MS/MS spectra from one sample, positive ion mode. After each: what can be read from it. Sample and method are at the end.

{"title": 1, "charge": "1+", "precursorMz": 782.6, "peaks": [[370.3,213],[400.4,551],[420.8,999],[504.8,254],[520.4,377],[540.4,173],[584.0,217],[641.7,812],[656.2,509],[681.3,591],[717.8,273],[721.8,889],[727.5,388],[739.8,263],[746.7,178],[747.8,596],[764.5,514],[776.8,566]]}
Best ion formula, uncertain: C44H81NO8P+. Retention time: 5369 s. Energy setting: 35.

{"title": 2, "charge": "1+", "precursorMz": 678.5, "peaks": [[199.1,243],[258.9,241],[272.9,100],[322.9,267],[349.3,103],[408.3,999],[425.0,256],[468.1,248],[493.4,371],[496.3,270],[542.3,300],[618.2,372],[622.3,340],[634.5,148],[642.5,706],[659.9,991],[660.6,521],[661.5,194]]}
Best ion formula, uncertain: C36H73NO8P+. This scan alone may not settle the call. Retention time: 5481 s. Energy setting: 35.

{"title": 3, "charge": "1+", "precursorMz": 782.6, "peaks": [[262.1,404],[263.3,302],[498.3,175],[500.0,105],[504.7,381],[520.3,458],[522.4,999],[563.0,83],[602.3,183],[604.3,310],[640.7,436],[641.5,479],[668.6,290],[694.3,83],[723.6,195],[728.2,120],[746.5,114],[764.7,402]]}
Best ion formula, uncertain: C44H81NO8P+. Retention time: 5520 s. Energy setting: 35.

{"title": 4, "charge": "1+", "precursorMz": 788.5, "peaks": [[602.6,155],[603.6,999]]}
Best ion formula, uncertain: C42H79NO10P+. This scan alone may not settle the call. Retention time: 5414 s. Energy setting: 35.

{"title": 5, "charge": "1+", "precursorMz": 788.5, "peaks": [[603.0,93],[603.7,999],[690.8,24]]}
Best ion formula, uncertain: C42H79NO10P+. This scan alone may not settle the call. Retention time: 5367 s. Energy setting: 35.

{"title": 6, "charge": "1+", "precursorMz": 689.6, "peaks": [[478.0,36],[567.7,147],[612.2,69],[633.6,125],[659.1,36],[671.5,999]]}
Reads as inorganic or metal-containing ion. Retention time: 5342 s. Energy setting: 35.

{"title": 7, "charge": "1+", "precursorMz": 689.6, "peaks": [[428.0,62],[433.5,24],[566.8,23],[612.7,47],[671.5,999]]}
Reads as inorganic or metal-containing ion. Retention time: 5492 s. Energy setting: 35.

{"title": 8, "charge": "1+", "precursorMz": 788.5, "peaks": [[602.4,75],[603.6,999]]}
C42H79NO10P+; most likely C42H78NO10P as [M+H]+. No structure assigned. This scan alone may not settle the call. Retention time: 5538 s. Energy setting: 35.

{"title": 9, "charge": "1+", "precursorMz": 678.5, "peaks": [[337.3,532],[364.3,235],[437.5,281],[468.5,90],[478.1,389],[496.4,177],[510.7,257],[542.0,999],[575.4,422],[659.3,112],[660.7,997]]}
Best ion formula, uncertain: C36H73NO8P+. Retention time: 5352 s. Energy setting: 35.

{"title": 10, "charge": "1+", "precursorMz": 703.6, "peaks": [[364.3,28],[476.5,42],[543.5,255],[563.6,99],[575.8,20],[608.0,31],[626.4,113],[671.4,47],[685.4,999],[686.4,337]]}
Best ion formula, uncertain: C39H80N2O6P+. Retention time: 5448 s. Energy setting: 35.

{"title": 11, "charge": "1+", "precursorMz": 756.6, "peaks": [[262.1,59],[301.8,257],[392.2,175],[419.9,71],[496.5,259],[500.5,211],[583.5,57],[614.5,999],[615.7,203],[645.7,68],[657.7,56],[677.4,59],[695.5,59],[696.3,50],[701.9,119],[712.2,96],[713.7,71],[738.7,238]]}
Best ion formula, uncertain: C42H79NO8P+. Retention time: 5498 s. Energy setting: 35.

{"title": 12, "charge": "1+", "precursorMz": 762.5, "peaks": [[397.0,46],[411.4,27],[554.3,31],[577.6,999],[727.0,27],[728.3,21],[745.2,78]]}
Best ion formula, uncertain: C40H77NO10P+. This scan alone may not settle the call. Retention time: 5421 s. Energy setting: 35.

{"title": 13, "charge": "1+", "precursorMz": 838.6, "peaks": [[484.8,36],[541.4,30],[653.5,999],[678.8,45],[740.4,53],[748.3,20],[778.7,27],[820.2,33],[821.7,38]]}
Best ion formula, uncertain: C46H81NO10P+. This scan alone may not settle the call. Retention time: 5502 s. Energy setting: 35.

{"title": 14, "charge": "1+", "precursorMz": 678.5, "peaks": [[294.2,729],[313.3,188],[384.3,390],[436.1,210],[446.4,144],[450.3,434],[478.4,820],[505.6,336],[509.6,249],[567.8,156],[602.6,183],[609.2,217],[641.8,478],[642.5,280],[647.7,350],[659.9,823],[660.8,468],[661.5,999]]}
Best ion formula, uncertain: C36H73NO8P+. Retention time: 5555 s. Energy setting: 35.

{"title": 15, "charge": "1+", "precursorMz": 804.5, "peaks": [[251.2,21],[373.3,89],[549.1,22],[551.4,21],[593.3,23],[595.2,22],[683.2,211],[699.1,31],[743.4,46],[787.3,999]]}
Best ion formula, uncertain: C43H76KNO8P+. Another ion of the same compound would help confirm this. Retention time: 5382 s. Energy setting: 35.

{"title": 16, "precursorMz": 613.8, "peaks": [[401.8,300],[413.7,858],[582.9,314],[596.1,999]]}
Reads as inorganic or metal-containing ion. The spectrum may be mixed. Retention time: 5313 s. Energy setting: 35.

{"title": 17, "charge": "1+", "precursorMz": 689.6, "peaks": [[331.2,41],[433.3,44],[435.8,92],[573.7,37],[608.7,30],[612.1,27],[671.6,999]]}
Reads as inorganic or metal-containing ion. Retention time: 5440 s. Energy setting: 35.

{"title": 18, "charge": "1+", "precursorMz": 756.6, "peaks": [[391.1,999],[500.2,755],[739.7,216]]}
Best ion formula, uncertain: C42H79NO8P+. This scan alone may not settle the call. Retention time: 5395 s. Energy setting: 35.

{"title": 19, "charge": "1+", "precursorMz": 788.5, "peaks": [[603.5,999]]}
Best ion formula, uncertain: C42H79NO10P+. This scan alone may not settle the call. Retention time: 5465 s. Energy setting: 35.

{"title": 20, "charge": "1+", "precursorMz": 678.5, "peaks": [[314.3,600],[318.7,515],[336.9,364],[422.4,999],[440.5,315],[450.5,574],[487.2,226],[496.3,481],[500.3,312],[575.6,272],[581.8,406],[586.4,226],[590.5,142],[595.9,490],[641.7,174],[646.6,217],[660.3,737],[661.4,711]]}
Best ion formula, uncertain: C36H73NO8P+. This scan alone may not settle the call. Retention time: 5373 s. Energy setting: 35.

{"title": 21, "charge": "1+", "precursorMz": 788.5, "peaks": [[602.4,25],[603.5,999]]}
Best ion formula, uncertain: C42H79NO10P+. This scan alone may not settle the call. Retention time: 5388 s. Energy setting: 35.

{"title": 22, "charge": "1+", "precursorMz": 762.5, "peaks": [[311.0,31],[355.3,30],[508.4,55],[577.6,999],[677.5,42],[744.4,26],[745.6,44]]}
Best ion formula, uncertain: C40H77NO10P+. This scan alone may not settle the call. Retention time: 5529 s. Energy setting: 35.

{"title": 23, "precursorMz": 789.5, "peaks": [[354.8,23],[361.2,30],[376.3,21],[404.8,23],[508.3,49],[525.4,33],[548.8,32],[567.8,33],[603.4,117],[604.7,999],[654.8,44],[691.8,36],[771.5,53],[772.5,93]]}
Best ion formula, uncertain: C42H79NO10P+. What was isolated is the M+1 isotope of that ion. The spectrum may be mixed. Retention time: 5356 s. Energy setting: 35.

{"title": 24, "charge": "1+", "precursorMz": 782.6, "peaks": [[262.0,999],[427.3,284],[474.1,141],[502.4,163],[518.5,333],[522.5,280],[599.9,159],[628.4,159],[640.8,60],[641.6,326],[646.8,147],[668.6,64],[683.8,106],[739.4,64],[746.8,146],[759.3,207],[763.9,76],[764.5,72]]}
A weak lead: PC 36:4, C44H80NO8P, [M+H]+. Retention time: 5591 s. Energy setting: 35.

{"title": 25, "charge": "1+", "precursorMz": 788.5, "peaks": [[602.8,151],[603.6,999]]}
Best ion formula, uncertain: C42H79NO10P+. This scan alone may not settle the call. Retention time: 5490 s. Energy setting: 35.

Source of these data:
Listed for the study as a whole: food metagenome, blank sample
Instrument: LTQ-FT (Thermo Fisher Scientific)
Run details: food: Bread; organism: food metagenome
Study: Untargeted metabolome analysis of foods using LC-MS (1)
